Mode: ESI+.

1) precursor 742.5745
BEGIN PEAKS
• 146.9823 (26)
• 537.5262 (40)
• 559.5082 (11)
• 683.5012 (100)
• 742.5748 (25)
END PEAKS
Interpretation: Likely formula C40H82NO7P ([M+Na]+, ion C40H82NNaO7P+). Class: Glycerophospholipids. tR 21.6 min.
Annotated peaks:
- 146.9823 C2H5NaO4P+
- 537.5262 C35H69O3+
- 559.5082 C35H68NaO3+
- 683.5012 C37H73NaO7P+
- 742.5748 precursor

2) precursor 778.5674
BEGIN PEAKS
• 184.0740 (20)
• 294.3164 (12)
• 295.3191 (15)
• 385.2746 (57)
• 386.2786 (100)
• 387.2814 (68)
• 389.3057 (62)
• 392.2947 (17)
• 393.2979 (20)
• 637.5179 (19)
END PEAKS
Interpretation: Ion formula probably C45H79NO7P+. The selected precursor is its M+2 isotope peak. tR 21.6 min.

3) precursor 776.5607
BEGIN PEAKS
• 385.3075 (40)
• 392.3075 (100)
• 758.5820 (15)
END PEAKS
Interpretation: Composition C45H79NO7P+; not identified further. Class: Glycerophospholipids. This scan alone may not settle the call. tR 21.7 min.

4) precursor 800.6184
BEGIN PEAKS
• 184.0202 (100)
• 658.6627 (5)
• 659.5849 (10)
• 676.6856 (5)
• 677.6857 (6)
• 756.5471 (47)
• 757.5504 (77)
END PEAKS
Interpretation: Ion formula probably C45H87NO8P+. This scan alone may not settle the call. tR 21.7 min.

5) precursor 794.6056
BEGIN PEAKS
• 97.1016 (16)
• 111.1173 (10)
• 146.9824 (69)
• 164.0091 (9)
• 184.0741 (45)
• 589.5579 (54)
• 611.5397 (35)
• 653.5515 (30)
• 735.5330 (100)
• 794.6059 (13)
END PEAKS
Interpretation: Tentatively the lipid PC O-36:2 (C44H86NO7P, [M+Na]+). tR 21.9 min.
Annotated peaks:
- 97.1016 C7H13+
- 111.1173 C8H15+
- 146.9824 C2H5NaO4P+
- 164.0091 C2H8NNaO4P+
- 589.5579 C39H73O3+
- 611.5397 C39H72NaO3+
- 735.5330 C41H77NaO7P+
- 794.6059 precursor

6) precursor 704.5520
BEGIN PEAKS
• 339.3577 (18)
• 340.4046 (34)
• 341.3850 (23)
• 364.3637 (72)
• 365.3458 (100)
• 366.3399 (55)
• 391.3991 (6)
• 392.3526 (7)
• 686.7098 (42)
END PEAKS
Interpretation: Ion formula probably C39H77NO7P+. The selected precursor is its M+2 isotope peak. tR 21.9 min.

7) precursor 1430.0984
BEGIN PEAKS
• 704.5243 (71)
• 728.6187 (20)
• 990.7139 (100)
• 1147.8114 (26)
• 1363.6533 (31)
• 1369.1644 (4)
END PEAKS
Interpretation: Ion formula probably C78H156N2NaO14P2+. Another ion of the same compound would help confirm this. tR 21.9 min.

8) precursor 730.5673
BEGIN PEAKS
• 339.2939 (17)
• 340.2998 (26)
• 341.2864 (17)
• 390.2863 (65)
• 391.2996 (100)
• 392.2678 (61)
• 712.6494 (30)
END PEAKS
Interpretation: Ion formula probably C41H79NO7P+. The selected precursor is its M+2 isotope peak. tR 22.0 min.

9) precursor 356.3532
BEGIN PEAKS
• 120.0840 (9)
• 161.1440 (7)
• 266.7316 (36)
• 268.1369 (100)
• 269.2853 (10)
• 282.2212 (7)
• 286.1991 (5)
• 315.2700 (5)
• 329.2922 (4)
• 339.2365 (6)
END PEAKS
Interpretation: Ion formula probably C22H46NO2+. Some main peaks are unassigned, so the spectrum may be mixed. tR 22.0 min.

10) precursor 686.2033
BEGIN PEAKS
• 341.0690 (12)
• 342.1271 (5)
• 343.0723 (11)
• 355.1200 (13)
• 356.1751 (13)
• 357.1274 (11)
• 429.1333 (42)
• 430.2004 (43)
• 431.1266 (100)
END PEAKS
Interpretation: Likely siloxane background ion. This scan alone may not settle the call. tR 22.0 min.

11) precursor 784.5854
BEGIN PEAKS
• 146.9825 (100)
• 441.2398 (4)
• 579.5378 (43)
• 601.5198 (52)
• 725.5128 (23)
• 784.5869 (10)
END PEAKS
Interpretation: Ion formula probably C42H84NNaO8P+. Class: Glycerophospholipids. tR 22.1 min.
Annotated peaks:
- 146.9825 C2H5NaO4P+
- 441.2398 C21H39NaO6P+
- 579.5378 C37H71O4+
- 725.5128 C39H75NaO8P+
- 784.5869 precursor

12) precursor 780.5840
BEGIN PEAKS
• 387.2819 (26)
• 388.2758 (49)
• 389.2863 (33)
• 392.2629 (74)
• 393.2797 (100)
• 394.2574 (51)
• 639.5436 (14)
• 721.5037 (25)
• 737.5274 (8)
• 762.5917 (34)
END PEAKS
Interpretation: Ion formula probably C45H81NO7P+. The selected precursor is its M+2 isotope peak. tR 22.1 min.

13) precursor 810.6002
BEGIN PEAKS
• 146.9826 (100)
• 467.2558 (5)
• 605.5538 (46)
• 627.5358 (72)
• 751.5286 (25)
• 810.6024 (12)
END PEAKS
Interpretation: Ion formula probably C44H86NNaO8P+. This scan alone may not settle the call. tR 22.3 min.
Annotated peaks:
- 146.9826 C2H5NaO4P+
- 467.2558 C23H41NaO6P+
- 605.5538 C39H73O4+
- 751.5286 C41H77NaO8P+
- 810.6024 precursor

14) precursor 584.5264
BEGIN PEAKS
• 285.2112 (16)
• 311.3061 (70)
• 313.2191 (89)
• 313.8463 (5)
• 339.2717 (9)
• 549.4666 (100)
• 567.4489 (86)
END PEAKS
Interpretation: Composition C35H70NO5+; not identified further. This scan alone may not settle the call. Some main peaks are unassigned, so the spectrum may be mixed. tR 22.3 min.

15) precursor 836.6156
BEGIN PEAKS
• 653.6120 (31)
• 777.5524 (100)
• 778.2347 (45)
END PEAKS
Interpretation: Ion formula probably C46H88NNaO8P+. This scan alone may not settle the call. Some main peaks are unassigned, so the spectrum may be mixed. tR 22.3 min.

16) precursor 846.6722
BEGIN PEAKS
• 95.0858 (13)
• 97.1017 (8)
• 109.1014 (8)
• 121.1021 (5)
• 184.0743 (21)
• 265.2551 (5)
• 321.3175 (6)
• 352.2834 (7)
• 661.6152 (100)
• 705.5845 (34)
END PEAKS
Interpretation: Fragments with one fitting formula: 121.1021 C9H13+, 109.1014 C8H13+, 97.1017 C7H13+, 95.0858 C7H11+. No confident formula. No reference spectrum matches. tR 22.3 min.

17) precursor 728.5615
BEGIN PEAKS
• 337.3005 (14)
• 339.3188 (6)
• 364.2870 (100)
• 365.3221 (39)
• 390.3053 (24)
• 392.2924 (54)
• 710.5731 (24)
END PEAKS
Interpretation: Likely formula C41H78NO7P ([M+H]+, ion C41H79NO7P+). Class: Glycerophospholipids. This scan alone may not settle the call. tR 22.4 min.
Annotated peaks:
- 364.2870 C22H38NO3+
- 365.3221 C27H41+

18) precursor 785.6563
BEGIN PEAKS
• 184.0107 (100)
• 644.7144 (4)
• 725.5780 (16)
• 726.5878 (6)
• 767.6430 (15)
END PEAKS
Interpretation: Ion formula probably C45H90N2O6P+. This scan alone may not settle the call. tR 22.4 min.

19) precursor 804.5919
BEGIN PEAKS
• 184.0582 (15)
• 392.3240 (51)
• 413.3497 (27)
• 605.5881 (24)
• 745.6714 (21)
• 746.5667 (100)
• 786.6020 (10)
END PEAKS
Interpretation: Ion formula probably C47H83NO7P+. This scan alone may not settle the call. tR 22.5 min.

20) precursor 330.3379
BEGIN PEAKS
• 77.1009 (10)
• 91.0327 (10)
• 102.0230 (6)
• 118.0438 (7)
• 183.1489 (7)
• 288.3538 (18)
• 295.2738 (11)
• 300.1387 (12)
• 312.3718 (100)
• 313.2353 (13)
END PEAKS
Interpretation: Ion formula probably C20H44NO2+. Some main peaks are unassigned, so the spectrum may be mixed. tR 22.6 min.

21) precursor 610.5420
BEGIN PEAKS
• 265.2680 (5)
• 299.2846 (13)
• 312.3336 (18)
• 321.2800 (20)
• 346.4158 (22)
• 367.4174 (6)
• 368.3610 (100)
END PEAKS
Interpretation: Ion formula probably C37H72NO5+. This scan alone may not settle the call. tR 22.8 min.

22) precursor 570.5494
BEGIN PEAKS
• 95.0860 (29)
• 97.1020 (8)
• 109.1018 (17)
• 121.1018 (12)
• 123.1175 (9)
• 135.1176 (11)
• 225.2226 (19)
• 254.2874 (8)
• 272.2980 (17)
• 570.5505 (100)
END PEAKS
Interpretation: Fragments with one fitting formula: 135.1176 C10H15+, 123.1175 C9H15+, 121.1018 C9H13+, 109.1018 C8H13+, 97.1020 C7H13+, 95.0860 C7H11+. No confident formula. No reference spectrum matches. tR 22.8 min.

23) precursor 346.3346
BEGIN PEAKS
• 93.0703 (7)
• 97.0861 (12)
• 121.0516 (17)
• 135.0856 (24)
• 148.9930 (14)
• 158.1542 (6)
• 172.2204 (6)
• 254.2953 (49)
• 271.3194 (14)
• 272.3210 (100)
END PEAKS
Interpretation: Fragments with one fitting formula: 121.0516 C5H5N4+, 93.0703 C7H9+. No confident formula. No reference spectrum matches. tR 22.8 min.

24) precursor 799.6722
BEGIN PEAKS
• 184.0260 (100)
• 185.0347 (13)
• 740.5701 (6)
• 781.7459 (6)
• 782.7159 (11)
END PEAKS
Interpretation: Tentatively the lipid SM 41:2;O2 (C46H91N2O6P, [M+H]+). This scan alone may not settle the call. tR 22.8 min.

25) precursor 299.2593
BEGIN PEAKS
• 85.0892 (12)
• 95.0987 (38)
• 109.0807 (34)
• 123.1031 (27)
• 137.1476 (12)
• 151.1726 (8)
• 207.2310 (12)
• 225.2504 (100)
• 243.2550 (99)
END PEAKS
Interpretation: Composition C18H35O3+; not identified further. This scan alone may not settle the call. Some main peaks are unassigned, so the spectrum may be mixed. tR 22.8 min.

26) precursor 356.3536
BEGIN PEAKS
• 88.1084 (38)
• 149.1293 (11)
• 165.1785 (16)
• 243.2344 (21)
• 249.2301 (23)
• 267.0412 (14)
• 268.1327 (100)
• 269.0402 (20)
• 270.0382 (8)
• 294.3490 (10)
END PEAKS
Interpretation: Composition C22H46NO2+; not identified further. Some main peaks are unassigned, so the spectrum may be mixed. tR 22.9 min.

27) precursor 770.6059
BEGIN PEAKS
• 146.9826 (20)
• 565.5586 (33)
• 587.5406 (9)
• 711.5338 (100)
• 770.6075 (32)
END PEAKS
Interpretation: Likely formula C42H86NO7P ([M+Na]+, ion C42H86NNaO7P+). Class: Glycerophospholipids. tR 22.9 min.
Annotated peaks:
- 146.9826 C2H5NaO4P+
- 565.5586 C37H73O3+
- 711.5338 C39H77NaO7P+
- 770.6075 precursor

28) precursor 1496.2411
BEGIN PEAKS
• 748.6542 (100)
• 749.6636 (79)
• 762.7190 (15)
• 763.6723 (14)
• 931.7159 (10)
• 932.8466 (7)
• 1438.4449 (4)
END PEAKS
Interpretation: Ion formula probably C84H173N2O14P2+. Another ion of the same compound would help confirm this. Some main peaks are unassigned, so the spectrum may be mixed. tR 23.0 min.

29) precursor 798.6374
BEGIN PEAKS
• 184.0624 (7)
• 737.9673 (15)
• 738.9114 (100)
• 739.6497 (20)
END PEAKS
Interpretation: Ion formula probably C46H89NO7P+. This scan alone may not settle the call. Some main peaks are unassigned, so the spectrum may be mixed. tR 23.1 min.

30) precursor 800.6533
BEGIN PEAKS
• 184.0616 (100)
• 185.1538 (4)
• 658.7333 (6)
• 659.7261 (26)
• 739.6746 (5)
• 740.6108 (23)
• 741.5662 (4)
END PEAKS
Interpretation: Tentatively the lipid PC O-38:2 (C46H90NO7P, [M+H]+). This scan alone may not settle the call. tR 23.1 min.
Annotated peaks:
- 184.0616 C8H10NO4+
- 185.1538 C11H21O2+

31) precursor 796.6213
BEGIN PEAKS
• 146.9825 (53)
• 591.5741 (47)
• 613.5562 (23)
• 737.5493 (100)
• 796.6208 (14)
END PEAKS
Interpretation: Ion formula probably C44H88NNaO7P+. Class: Glycerophospholipids. tR 23.1 min.
Annotated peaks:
- 146.9825 C2H5NaO4P+
- 591.5741 C39H75O3+
- 737.5493 C41H79NaO7P+
- 796.6208 precursor

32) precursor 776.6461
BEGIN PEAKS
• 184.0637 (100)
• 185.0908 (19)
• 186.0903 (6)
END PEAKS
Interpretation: Ion formula probably C44H89NO7P+. The selected precursor is its M+2 isotope peak. tR 23.2 min.

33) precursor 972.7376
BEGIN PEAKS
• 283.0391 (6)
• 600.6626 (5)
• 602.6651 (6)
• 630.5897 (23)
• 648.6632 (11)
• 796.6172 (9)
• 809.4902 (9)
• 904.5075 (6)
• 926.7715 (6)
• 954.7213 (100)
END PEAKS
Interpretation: Ion formula probably C54H102NO13+. tR 23.2 min.

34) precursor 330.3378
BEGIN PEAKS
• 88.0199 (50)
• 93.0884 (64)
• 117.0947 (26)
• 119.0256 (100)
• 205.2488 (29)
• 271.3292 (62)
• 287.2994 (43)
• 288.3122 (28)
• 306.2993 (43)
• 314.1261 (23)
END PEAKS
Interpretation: Likely formula C20H40O2 ([M+NH4]+, ion C20H44NO2+). Some main peaks are unassigned, so the spectrum may be mixed. tR 23.2 min.

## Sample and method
Species: Homo sapiens
MS platform: LTQ Orbitrap Velos
Material: cells
Treatment: viral protein S plasmid
Time: 48 h
Strain: HEK293T
Data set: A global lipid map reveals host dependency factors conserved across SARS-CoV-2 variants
